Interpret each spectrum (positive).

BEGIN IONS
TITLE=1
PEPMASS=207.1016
109.0299 100 C6H5O2+ loss of C6H10O
105.0714 20
123.0459 14
110.0365 11 C6H6O2+•
117.0682 8
146.0764 7
151.0389 6 C8H7O3+ loss of C4H8
132.0606 6
107.0469 6
128.0646 6
179.1049 5
131.0501 4 C9H7O+ loss of C3H8O2
119.0548 4
145.0699 4
95.0503 4 C6H7O+
131.0835 4
133.0636 4
161.1004 3
END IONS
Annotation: Ion C12H15O3+, likely [M+H]+ of C12H14O3; structure open. This scan alone may not settle the call. RT 4.1 min.

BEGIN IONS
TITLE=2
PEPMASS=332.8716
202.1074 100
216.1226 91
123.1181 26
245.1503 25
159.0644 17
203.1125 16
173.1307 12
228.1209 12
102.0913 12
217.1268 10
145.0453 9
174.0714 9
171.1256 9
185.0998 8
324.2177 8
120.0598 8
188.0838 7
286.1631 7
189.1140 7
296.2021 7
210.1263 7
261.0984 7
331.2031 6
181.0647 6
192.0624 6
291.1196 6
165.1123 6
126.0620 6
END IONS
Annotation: Tentative composition C12H4BrClKO2+. Some main peaks are unassigned, so the spectrum may be mixed. RT 3.8 min.

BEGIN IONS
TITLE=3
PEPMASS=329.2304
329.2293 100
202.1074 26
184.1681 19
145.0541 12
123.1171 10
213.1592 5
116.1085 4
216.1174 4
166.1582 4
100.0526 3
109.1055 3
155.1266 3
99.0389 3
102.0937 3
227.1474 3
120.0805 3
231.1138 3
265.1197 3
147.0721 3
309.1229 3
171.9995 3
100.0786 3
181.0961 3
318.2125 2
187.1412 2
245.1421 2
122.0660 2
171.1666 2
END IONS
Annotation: By mass alone: 123.1171 C9H15+, 120.0805 C8H10N+, 116.1085 C6H14NO+. Formula: undetermined. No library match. RT 3.7 min.

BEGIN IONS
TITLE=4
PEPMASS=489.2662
489.2662 100 C22H42NaO10+ precursor
275.1104 80 C10H20NaO7+
471.2579 20 C22H40NaO9+ loss of H2O
276.1154 7
472.2563 5
431.2614 5 C20H40NaO8+ loss of C2H2O2
415.1917 4
217.1023 3 C17H13+
473.2631 3
213.1248 2
END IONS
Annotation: Tentative composition C22H42NaO10+. RT 4.0 min.

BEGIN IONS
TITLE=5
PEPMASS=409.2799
163.0978 100 C7H15O4+
103.0411 76
109.1030 52
209.1024 41 C8H17O6+
195.1223 28 C8H19O5+
95.0865 27 C7H11+
179.1453 24
191.0943 21
185.1175 17 C10H17O3+
133.0908 16
127.1120 15 C8H15O+
183.1755 15 C12H23O+
353.2071 11
165.1698 11
231.0982 9
130.0728 9
317.1945 8
372.2559 8
103.0849 8
149.1010 8
123.1168 7 C9H15+
273.1046 7
161.1323 7 C12H17+
235.0877 7
266.0399 7
132.0826 7
138.0569 7
220.1183 7
END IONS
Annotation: Ion C20H41O8+, likely [M+H]+ of C20H40O8; structure open. Another ion of the same compound would help confirm this. RT 3.9 min.

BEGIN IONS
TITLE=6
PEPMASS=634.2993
177.0330 100
306.0770 26
293.2118 21 C18H29O3+
288.0660 20
130.0507 16 C5H8NO3+
195.0437 13
181.0610 12 C8H9N2O3+
199.0723 11 C8H11N2O4+
231.0435 11
178.0332 8 C9H8NOS+
256.0919 8 C14H14N3S+
322.0731 6
179.0281 6 C8H7N2OS+
209.1178 6 C12H17O3+
249.0539 6
145.0616 5 C5H9N2O3+
289.0674 4
275.2040 4 C15H31O2S+
131.0476 4
307.0797 3
END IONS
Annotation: Tentative composition C28H48N3O11S+. RT 4.0 min.

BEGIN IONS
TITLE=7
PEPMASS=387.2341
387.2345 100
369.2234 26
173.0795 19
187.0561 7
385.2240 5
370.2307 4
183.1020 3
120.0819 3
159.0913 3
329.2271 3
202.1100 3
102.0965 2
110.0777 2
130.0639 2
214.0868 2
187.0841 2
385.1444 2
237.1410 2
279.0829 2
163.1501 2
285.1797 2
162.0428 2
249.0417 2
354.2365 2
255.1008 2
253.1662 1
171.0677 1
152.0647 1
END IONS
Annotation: Neutral losses: H2O to 369.2234. By mass alone: 120.0819 C8H10N+. Formula: undetermined. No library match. RT 3.7 min.

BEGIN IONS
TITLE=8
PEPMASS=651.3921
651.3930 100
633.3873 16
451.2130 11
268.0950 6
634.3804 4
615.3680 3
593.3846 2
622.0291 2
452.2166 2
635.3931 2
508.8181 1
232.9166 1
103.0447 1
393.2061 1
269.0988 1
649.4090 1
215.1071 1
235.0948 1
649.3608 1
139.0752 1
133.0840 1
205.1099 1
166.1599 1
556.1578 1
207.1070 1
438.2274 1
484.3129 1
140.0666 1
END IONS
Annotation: Neutral losses: H2O to 633.3873. By mass alone: 166.1599 C11H20N+. Formula: undetermined. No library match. RT 4.1 min.

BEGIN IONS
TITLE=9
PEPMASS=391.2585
198.1860 100 C12H24NO+
202.1082 16 C9H16NO4+
199.1950 12
130.1207 11
327.2348 5
229.0832 5
254.0575 4
95.0862 4 C7H11+
256.1835 4
288.0840 4
123.1174 4
170.1909 4
275.0603 4
285.1863 4
96.0913 3
280.1186 3
239.0593 3
372.2473 3
149.0842 3
245.1483 3
391.2577 3 C22H35N2O4+ precursor
142.1176 3
184.0906 3
307.1050 3
377.1391 3
186.1105 3
END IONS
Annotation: Tentative composition C22H35N2O4+. RT 4.3 min.
Structure candidates for C22H34N2O4 [M+H]+, most likely first: Holrhizin H, CCCCCCCC(=O)NC(C(=O)NC(Cc1ccccc1)C(=O)O)C(C)C, p=37%; CCCC(CCC)C(=O)NC(C(=O)NC(Cc1ccccc1)C(=O)O)C(C)C, p=6%; none of these, p=57%

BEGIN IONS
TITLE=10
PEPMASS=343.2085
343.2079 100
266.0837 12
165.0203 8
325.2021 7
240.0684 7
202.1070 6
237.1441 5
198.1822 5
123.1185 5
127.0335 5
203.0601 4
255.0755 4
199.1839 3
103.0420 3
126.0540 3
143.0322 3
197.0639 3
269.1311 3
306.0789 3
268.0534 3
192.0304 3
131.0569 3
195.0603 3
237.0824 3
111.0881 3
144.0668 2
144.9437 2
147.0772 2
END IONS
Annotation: The ion is C16H32NaO6+. This scan alone may not settle the call. RT 3.7 min.

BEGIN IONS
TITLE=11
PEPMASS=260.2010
260.2013 100 C17H26NO+ precursor
216.1756 27 C15H22N+ loss of C2H4O
217.1764 3
145.0503 1
202.1076 1
111.0822 1
243.1949 1
145.0992 1
242.2006 1
END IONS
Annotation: Ion C17H26NO+, likely [M+H]+ of C17H25NO; structure open. This scan alone may not settle the call. RT 3.6 min.

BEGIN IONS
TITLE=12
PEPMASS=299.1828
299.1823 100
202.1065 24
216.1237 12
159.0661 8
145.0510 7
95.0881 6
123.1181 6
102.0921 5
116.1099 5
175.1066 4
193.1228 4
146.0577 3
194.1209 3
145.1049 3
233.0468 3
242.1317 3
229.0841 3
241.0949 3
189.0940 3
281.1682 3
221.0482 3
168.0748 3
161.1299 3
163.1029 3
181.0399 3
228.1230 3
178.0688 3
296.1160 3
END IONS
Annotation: By mass alone: 123.1181 C9H15+, 102.0921 C5H12NO+. Formula: undetermined. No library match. RT 3.6 min.

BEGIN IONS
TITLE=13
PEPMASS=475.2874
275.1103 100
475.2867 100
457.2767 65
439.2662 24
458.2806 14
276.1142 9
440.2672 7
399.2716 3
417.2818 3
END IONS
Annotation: Neutral losses: H2O to 457.2767. Candidate ion formulas, none certain: C29H36FN4O+, score 0.78. If right, neutral C29H35FN4O, [M+H]+. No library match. RT 3.9 min.

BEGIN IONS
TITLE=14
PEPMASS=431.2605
431.2612 100 C20H40NaO8+ precursor
217.1050 23 C8H18NaO5+
413.2507 12 C20H38NaO7+ loss of H2O
231.0822 3
414.2590 2
184.0750 1
218.1102 1
429.2465 1
373.2624 1
177.0325 1
END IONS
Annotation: Ion C20H40NaO8+, likely [M+Na]+ of C20H40O8; structure open. This scan alone may not settle the call. RT 3.8 min.

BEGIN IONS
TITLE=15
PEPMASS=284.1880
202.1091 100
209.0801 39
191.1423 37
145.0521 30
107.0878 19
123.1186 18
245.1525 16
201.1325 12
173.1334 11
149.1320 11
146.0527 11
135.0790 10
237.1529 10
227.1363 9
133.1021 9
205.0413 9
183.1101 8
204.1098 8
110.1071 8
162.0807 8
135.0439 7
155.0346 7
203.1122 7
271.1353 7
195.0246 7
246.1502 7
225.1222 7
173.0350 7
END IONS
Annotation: By mass alone: 133.1021 C10H13+. Formula: undetermined. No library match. RT 4.0 min.

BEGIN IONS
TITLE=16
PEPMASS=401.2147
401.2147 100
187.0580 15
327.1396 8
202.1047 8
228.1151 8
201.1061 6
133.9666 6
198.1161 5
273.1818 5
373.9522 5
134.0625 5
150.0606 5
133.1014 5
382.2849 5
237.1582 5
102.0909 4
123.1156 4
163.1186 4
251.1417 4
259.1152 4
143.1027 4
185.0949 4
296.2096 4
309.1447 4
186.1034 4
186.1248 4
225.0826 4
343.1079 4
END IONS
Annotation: By mass alone: 133.1014 C10H13+. Formula: undetermined. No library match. RT 3.9 min.

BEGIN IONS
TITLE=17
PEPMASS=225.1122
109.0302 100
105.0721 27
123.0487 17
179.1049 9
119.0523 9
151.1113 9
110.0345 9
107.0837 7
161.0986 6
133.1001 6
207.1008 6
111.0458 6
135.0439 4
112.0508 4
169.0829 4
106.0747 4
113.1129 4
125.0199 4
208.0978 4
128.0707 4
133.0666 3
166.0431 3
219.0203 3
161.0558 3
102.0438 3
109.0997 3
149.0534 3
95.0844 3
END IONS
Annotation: The ion is C12H17O4+. This scan alone may not settle the call. Some main peaks are unassigned, so the spectrum may be mixed. RT 4.1 min.

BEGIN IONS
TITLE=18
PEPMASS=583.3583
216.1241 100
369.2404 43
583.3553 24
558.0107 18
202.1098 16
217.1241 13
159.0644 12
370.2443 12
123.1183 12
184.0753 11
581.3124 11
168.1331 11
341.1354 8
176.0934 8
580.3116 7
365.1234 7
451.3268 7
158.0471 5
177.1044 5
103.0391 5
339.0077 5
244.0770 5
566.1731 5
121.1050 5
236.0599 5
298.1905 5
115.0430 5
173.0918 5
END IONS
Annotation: By mass alone: 123.1183 C9H15+, 103.0391 C4H7O3+. Formula: undetermined. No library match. RT 4.0 min.

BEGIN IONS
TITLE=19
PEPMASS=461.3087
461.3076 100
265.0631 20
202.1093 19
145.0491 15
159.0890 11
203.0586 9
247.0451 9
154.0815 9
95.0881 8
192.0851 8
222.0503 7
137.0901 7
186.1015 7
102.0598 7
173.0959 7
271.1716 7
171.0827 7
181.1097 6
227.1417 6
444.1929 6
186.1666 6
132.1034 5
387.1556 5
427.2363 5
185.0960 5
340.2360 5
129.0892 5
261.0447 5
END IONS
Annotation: By mass alone: 132.1034 C6H14NO2+. Formula: undetermined. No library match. RT 3.9 min.

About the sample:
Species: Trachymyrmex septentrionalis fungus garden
MS platform: maXis
Sample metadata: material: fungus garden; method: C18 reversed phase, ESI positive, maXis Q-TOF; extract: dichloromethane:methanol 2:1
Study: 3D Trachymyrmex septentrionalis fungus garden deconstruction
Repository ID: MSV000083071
